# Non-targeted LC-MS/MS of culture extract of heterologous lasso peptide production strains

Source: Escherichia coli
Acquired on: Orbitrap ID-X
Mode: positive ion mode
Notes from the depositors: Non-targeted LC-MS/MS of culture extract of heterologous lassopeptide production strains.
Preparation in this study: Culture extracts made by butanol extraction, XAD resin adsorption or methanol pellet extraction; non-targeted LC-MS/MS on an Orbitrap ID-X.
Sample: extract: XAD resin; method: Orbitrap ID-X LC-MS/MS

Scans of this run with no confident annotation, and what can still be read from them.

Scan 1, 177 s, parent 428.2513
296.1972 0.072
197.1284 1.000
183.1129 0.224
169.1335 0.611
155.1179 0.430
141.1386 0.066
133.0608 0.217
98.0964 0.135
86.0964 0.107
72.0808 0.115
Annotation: Likely formula C19H33N5O6 ([M+H]+, ion C19H34N5O6+). Estimated probability 0.79.
Peak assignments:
296.1972 C15H26N3O3+
197.1284 C10H17N2O2+
183.1129 C9H15N2O2+
169.1335 C9H17N2O+
155.1179 C8H15N2O+
141.1386 C8H17N2+
133.0608 C4H9N2O3+
98.0964 C6H12N+
86.0964 C5H12N+
72.0808 C4H10N+

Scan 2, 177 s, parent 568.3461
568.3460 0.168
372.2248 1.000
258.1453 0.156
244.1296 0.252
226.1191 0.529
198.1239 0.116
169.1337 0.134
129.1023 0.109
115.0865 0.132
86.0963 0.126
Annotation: [M+H]+ of C26H45N7O7; a weak lead is CC(C)C(NC(=O)C1CCCN1)C(=O)N1CCCC1C(=O)NC(CCC(N)=O)C(=O)NC(CCCCN)C(=O)O or something close to it. Likely class: Polypeptides. Estimated probability 0.50.
Peak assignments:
568.3460 precursor
372.2248 C16H30N5O5+
226.1191 C10H16N3O3+
198.1239 C9H16N3O2+
169.1337 C9H17N2O+
129.1023 C6H13N2O+
115.0865 C5H11N2O+
86.0963 C5H12N+

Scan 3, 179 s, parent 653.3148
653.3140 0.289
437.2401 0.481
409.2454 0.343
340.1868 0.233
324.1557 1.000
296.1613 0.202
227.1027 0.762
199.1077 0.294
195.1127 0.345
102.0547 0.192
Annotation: Fragments with one fitting formula: 102.0547 C4H8NO2+.

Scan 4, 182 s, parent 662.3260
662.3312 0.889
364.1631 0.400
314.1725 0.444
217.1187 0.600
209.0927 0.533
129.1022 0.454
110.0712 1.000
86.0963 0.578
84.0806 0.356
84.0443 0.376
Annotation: Fragments with one fitting formula: 129.1022 C6H13N2O+, 110.0712 C5H8N3+, 86.0963 C5H12N+, 84.0806 C5H10N+, 84.0443 C4H6NO+.

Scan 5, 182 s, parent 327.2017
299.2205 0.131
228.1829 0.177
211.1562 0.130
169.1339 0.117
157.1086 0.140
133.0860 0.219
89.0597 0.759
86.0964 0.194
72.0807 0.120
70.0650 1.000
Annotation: Fragments with one fitting formula: 169.1339 C9H17N2O+, 157.1086 C6H13N4O+, 89.0597 C4H9O2+, 86.0964 C5H12N+, 72.0807 C4H10N+, 70.0650 C4H8N+.

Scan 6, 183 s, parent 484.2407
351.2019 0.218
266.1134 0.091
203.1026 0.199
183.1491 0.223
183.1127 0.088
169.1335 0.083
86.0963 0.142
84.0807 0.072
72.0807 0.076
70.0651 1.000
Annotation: Likely formula C21H33N5O8 ([M+H]+, ion C21H34N5O8+). Likely class: Polypeptides. Estimated probability 0.84.
Peak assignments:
266.1134 C12H16N3O4+
203.1026 C8H15N2O4+
183.1491 C10H19N2O+
183.1127 C9H15N2O2+
169.1335 C9H17N2O+
86.0963 C5H12N+
84.0807 C5H10N+
72.0807 C4H10N+
70.0651 C4H8N+

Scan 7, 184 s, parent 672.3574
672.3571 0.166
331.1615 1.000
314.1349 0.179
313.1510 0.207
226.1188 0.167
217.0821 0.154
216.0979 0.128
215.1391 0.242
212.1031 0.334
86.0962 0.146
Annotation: Best ion formula, uncertain: C29H50N7O11+. Estimated probability 0.56.
Peak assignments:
672.3571 precursor
313.1510 C13H21N4O5+
226.1188 C10H16N3O3+
217.0821 C8H13N2O5+
216.0979 C8H14N3O4+
215.1391 C10H19N2O3+
212.1031 C9H14N3O3+
86.0962 C5H12N+

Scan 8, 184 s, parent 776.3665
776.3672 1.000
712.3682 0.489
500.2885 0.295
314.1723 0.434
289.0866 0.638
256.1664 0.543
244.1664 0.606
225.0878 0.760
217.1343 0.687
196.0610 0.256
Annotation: Best ion formula, uncertain: C36H54N7O10S+. Estimated probability 0.57.
Candidates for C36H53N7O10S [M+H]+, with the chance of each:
phakellistatin 14, CCC(C)C1NC(=O)C(C)NC(=O)C(CC[S+](C)[O-])NC(=O)C(C)NC(=O)C(CC(=O)OC)NC(=O)C(Cc2ccccc2)NC(=O)C2CCCN2C1=O, p=20%
not listed, p=80%
Peak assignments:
776.3672 precursor
256.1664 C12H22N3O3+
244.1664 C11H22N3O3+
217.1343 C13H17N2O+

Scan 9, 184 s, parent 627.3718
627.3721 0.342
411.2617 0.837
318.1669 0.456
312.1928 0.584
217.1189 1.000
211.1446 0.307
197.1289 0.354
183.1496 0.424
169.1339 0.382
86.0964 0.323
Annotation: [M+H]+ of C29H50N6O9; a weak lead is CCC(C)C(NC(=O)C1CCCN1C(=O)C(N)C(C)C)C(=O)NC(C(=O)N1CCCC1C(=O)NC(C(=O)O)C(C)O)C(C)O or something close to it. Estimated probability 0.52.
Candidates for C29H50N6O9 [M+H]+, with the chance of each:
CCC(C)C(NC(=O)C1CCCN1C(=O)C(N)C(C)C)C(=O)NC(C(=O)N1CCCC1C(=O)NC(C(=O)O)C(C)O)C(C)O, p=38%
CC(C)CC(NC(=O)C1CCCN1C(=O)C(N)C(C)C)C(=O)NC(C(=O)N1CCCC1C(=O)NC(C(=O)O)C(C)O)C(C)O (in silico), p=4%
not listed, p=58%
Peak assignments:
627.3721 precursor
318.1669 C13H24N3O6+
312.1928 C15H26N3O4+
211.1446 C11H19N2O2+
197.1289 C10H17N2O2+
183.1496 C10H19N2O+
169.1339 C9H17N2O+
86.0964 C5H12N+

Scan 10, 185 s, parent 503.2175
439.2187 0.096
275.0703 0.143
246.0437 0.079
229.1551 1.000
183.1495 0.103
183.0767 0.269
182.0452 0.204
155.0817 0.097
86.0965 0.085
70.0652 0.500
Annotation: Formula candidates: C29H31N2O6+ (92% of fragment height). Fragments with one fitting formula: 155.0817 C7H11N2O2+, 86.0965 C5H12N+, 70.0652 C4H8N+.

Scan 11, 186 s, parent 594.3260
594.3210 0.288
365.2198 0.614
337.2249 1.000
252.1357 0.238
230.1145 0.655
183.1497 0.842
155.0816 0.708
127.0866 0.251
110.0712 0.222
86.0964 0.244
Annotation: [M+H]+ of C27H43N7O8; a weak lead is CCC(C)C(NC(=O)C1CCCN1C(=O)CNC(=O)C1CCCN1)C(=O)N1CCCC1C(=O)NC(CC(N)=O)C(=O)O or something close to it. Estimated probability 0.52.
Candidates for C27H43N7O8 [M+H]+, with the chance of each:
CCC(C)C(NC(=O)C1CCCN1C(=O)CNC(=O)C1CCCN1)C(=O)N1CCCC1C(=O)NC(CC(N)=O)C(=O)O, p=39%
CC(C)CC(NC(=O)C1CCCN1C(=O)CNC(=O)C1CCCN1)C(=O)N1CCCC1C(=O)NC(CC(N)=O)C(=O)O (in silico), p=4%
not listed, p=57%
Peak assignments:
594.3210 precursor
252.1357 C14H20O4+•
183.1497 C10H19N2O+
155.0816 C7H11N2O2+
127.0866 C6H11N2O+
110.0712 C5H8N3+
86.0964 C5H12N+

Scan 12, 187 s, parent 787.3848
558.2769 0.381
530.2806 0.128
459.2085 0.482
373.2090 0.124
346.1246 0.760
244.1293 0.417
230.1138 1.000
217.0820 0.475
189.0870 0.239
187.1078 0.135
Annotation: No confident match or formula.

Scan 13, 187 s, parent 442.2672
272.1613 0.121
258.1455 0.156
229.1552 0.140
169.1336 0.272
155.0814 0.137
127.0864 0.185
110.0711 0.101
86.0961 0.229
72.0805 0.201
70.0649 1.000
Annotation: [M+H]+ of C20H35N5O6; a weak lead is CCC(C)C(N)C(=O)N1CCCC1C(=O)NCC(=O)NC(C(=O)NCC(=O)O)C(C)C or something close to it. Estimated probability 0.51.
Peak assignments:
272.1613 C12H22N3O4+
258.1455 C11H20N3O4+
229.1552 C11H21N2O3+
169.1336 C9H17N2O+
155.0814 C7H11N2O2+
127.0864 C6H11N2O+
110.0711 C5H8N3+
86.0961 C5H12N+
72.0805 C4H10N+
70.0649 C4H8N+

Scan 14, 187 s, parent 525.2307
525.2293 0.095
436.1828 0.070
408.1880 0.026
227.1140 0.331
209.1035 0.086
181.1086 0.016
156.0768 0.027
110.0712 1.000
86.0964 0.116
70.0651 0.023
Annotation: Likely formula C22H32N6O9 ([M+H]+, ion C22H33N6O9+). Estimated probability 0.76.
Peak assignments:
525.2293 precursor
436.1828 C19H26N5O7+ (loss of C3H7NO2)
227.1140 C9H15N4O3+
209.1035 C9H13N4O2+
110.0712 C5H8N3+
86.0964 C5H12N+

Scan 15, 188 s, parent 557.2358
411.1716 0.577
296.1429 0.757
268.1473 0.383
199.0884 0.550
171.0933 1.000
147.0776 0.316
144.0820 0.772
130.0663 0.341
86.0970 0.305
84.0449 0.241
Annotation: Fragments with one fitting formula: 86.0970 C5H12N+, 84.0449 C4H6NO+.

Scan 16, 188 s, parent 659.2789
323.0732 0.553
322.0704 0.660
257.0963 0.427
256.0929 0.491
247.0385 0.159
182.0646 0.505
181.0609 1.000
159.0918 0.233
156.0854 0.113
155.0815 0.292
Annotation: [M+H]+ of C29H38N8O10; a weak lead is NC(=O)CCC(NC(=O)C(CC(=O)O)NC(=O)C(Cc1c[nH]c2ccccc12)NC(=O)C1CCCN1C(=O)C(N)CC(N)=O)C(=O)O or something close to it. This scan alone may not settle the call. Estimated probability 0.59.
Candidates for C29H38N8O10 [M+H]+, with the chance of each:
NC(=O)CCC(NC(=O)C(CC(=O)O)NC(=O)C(Cc1c[nH]c2ccccc12)NC(=O)C1CCCN1C(=O)C(N)CC(N)=O)C(=O)O, p=59%
not listed, p=41%
Peak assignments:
322.0704 C18H12NO5+
256.0929 C10H14N3O5+
181.0609 C8H9N2O3+
159.0918 C10H11N2+
155.0815 C7H11N2O2+

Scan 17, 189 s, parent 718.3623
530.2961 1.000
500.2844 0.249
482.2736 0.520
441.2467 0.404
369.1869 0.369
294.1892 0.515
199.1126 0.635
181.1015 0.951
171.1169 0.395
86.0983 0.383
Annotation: Likely formula C30H51N7O13 ([M+H]+, ion C30H52N7O13+). This scan alone may not settle the call. Estimated probability 0.76.
Peak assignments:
294.1892 C9H24N7O4+
199.1126 C14H15O+
181.1015 C14H13+
171.1169 C13H15+

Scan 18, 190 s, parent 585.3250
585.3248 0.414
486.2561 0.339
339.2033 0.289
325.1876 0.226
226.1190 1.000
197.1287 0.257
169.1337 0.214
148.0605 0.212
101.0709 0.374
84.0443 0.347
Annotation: [M+H]+ of C26H44N6O9; a weak lead is CC(C)CC(NC(=O)C(CCC(N)=O)NC(=O)C1CCCN1C(=O)C(N)C(C)C)C(=O)NC(CCC(=O)O)C(=O)O or something close to it. Likely class: Polypeptides. Estimated probability 0.52.
Candidates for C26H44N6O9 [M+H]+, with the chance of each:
CC(C)CC(NC(=O)C(CCC(N)=O)NC(=O)C1CCCN1C(=O)C(N)C(C)C)C(=O)NC(CCC(=O)O)C(=O)O, p=22%
CCC(C)C(NC(=O)C(CCC(N)=O)NC(=O)C1CCCN1C(=O)C(N)C(C)C)C(=O)NC(CCC(=O)O)C(=O)O (in silico), p=4%
not listed, p=74%
Peak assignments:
585.3248 precursor
486.2561 C21H36N5O8+ (loss of C5H9NO)
339.2033 C16H27N4O4+
325.1876 C15H25N4O4+
226.1190 C10H16N3O3+
197.1287 C10H17N2O2+
169.1337 C9H17N2O+
148.0605 C5H10NO4+
101.0709 C4H9N2O+
84.0443 C4H6NO+

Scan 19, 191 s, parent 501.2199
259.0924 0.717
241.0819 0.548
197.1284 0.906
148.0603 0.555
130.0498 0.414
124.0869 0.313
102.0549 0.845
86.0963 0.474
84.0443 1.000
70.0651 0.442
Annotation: Likely formula C21H32N4O10 ([M+H]+, ion C21H33N4O10+). Estimated probability 0.85.
Candidates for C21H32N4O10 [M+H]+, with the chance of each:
CC(C)CC(NC(=O)C1CCC(=O)N1)C(=O)NC(CCC(=O)O)C(=O)NC(CCC(=O)O)C(=O)O (in silico), p=13%
CCC(C)C(NC(=O)C1CCC(=O)N1)C(=O)NC(CCC(=O)O)C(=O)NC(CCC(=O)O)C(=O)O (in silico), p=5%
not listed, p=82%
Peak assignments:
259.0924 C10H15N2O6+
241.0819 C10H13N2O5+
197.1284 C10H17N2O2+
148.0603 C5H10NO4+
130.0498 C5H8NO3+
124.0869 C6H10N3+
102.0549 C4H8NO2+
86.0963 C5H12N+
84.0443 C4H6NO+
70.0651 C4H8N+

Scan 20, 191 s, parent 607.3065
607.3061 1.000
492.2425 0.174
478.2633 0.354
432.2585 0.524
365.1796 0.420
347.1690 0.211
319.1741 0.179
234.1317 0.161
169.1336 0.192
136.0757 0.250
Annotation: Likely formula C26H44N6O9 ([M+Na]+, ion C26H44N6NaO9+). This scan alone may not settle the call. Estimated probability 0.87.
Peak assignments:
607.3061 precursor
492.2425 C21H35N5NaO7+
478.2633 C21H37N5NaO6+
234.1317 C9H17N5NaO+
169.1336 C9H17N2O+
136.0757 C8H10NO+

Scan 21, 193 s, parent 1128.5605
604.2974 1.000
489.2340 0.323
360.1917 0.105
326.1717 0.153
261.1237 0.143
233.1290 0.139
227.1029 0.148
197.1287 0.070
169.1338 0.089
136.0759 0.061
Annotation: Fragments with one fitting formula: 169.1338 C9H17N2O+, 136.0759 C8H10NO+.

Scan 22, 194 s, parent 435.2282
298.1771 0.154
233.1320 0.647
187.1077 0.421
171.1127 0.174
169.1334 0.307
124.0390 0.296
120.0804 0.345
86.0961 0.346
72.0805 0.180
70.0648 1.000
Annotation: Best ion formula, uncertain: C18H35N4O6S+. Another ion of the same compound would help confirm this. Estimated probability 0.70.
Peak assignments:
298.1771 C14H24N3O4+
187.1077 C8H15N2O3+
171.1127 C8H15N2O2+
169.1334 C9H17N2O+
124.0390 C6H6NO2+
120.0804 C8H10N+
86.0961 C5H12N+
72.0805 C4H10N+
70.0648 C4H8N+

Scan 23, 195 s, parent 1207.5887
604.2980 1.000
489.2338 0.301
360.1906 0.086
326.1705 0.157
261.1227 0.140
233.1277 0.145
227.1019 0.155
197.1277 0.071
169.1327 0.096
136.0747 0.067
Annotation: Ion formula C58H83N10O18+; adduct and structure open. Much of the strong signal is not assigned to this ion.

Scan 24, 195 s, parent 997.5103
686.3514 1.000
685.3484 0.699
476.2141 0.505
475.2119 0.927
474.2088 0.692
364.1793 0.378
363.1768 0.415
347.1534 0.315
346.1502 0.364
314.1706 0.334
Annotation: Best ion formula, uncertain: C46H69N12O13+. This scan alone may not settle the call. Estimated probability 0.72.
Peak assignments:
364.1793 C8H26N7O9+
314.1706 C14H24N3O5+

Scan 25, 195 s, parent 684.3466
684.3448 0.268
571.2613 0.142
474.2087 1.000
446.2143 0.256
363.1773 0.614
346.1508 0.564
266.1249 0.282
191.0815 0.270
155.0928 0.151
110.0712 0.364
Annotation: Best ion formula, uncertain: C32H46N9O8+. Estimated probability 0.64.
Peak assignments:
684.3448 precursor
571.2613 C26H35N8O7+
474.2087 C21H28N7O6+
446.2143 C20H28N7O5+
266.1249 C11H16N5O3+
191.0815 C10H11N2O2+
155.0928 C6H11N4O+
110.0712 C5H8N3+

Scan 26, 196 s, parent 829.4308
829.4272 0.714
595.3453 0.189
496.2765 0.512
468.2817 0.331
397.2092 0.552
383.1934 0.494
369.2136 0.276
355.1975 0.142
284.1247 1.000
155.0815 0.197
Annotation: Best ion formula, uncertain: C36H61N8O14+. Estimated probability 0.64.
Peak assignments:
829.4272 precursor
155.0815 C7H11N2O2+

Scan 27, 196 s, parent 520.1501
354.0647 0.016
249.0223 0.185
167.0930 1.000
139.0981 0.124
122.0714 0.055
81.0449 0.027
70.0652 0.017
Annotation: Formula candidates: C22H26N5O8S+ (100% of fragment height). Fragments with one fitting formula: 139.0981 C6H11N4+, 122.0714 C6H8N3+.

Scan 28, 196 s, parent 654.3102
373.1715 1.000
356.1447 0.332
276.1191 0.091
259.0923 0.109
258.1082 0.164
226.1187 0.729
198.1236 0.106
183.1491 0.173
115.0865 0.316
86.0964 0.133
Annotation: Likely formula C28H43N7O11 ([M+H]+, ion C28H44N7O11+). Likely class: Polypeptides. Estimated probability 0.83.
Peak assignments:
276.1191 C10H18N3O6+
259.0923 C10H15N2O6+
258.1082 C10H16N3O5+
226.1187 C10H16N3O3+
198.1236 C9H16N3O2+
183.1491 C10H19N2O+
115.0865 C5H11N2O+
86.0964 C5H12N+

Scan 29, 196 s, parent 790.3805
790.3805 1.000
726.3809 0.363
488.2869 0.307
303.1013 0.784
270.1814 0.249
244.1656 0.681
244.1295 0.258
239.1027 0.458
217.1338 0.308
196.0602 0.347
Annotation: Best ion formula, uncertain: C37H56N7O10S+. Estimated probability 0.59.
Peak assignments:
790.3805 precursor
726.3809 C36H52N7O9+ (loss of CH4OS)
270.1814 C13H24N3O3+
244.1656 C11H22N3O3+
244.1295 C10H18N3O4+
239.1027 C11H15N2O4+
217.1338 C13H17N2O+
196.0602 C9H10NO4+

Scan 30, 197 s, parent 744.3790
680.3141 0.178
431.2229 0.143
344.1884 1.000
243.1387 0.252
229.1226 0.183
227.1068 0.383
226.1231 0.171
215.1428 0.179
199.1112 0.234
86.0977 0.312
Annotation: Best ion formula, uncertain: C32H54N7O13+. Estimated probability 0.56.
Peak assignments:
680.3141 C31H46N5O12+ (loss of CH8N2O)
431.2229 C16H35N2O11+
243.1387 C16H19O2+
229.1226 C15H17O2+
227.1068 C15H15O2+
226.1231 C15H16NO+
215.1428 C15H19O+
199.1112 C14H15O+
